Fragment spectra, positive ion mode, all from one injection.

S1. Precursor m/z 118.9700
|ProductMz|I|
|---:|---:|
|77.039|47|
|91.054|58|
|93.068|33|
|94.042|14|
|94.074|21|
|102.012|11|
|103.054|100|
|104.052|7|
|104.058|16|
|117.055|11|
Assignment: No confident formula. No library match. RT = 2.3 min

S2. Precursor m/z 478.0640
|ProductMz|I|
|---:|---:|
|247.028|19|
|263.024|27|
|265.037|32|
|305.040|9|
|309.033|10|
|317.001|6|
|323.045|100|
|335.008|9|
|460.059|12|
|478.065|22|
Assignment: Ranked ion formulas (unconfirmed): C12H22N3O13P2+ (score 0.28, explains 88%). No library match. RT = 2.3 min

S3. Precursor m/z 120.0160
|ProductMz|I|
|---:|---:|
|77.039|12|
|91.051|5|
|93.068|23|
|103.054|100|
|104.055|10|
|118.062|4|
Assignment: No confident formula. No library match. RT = 2.3 min

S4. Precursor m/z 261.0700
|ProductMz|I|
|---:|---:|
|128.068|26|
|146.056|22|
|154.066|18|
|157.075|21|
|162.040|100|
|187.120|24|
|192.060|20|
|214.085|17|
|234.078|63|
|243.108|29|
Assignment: Fragments with one fitting formula: 154.066 C11H8N+. No confident formula. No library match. RT = 2.3 min

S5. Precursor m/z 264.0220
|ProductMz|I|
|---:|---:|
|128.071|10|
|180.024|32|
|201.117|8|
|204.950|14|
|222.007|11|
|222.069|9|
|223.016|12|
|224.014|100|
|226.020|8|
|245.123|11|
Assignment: No confident formula. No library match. RT = 2.4 min

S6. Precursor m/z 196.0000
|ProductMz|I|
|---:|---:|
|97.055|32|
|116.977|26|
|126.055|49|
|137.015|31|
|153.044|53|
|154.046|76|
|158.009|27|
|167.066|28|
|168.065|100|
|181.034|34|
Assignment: No confident formula. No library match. RT = 2.4 min

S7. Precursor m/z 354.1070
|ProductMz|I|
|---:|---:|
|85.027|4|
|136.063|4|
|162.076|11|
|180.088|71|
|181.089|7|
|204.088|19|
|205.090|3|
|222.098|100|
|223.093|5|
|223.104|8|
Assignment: Ranked ion formulas (unconfirmed): C11H21N3O8P+ (score 0.26, explains 79%). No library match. RT = 2.5 min

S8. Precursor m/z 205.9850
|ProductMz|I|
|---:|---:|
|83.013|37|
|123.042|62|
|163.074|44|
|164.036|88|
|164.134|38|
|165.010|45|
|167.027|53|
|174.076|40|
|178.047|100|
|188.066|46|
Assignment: Fragments with one fitting formula: 83.013 C4H3O2+. No confident formula. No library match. RT = 2.6 min

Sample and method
Organism: Lecanicillium psalliotae
Mass spectrometer: Xevo TQ MS
Sample: strain: H35; medium: oats
Data set: L psaliote H35 pure compared on three substrates
Accession: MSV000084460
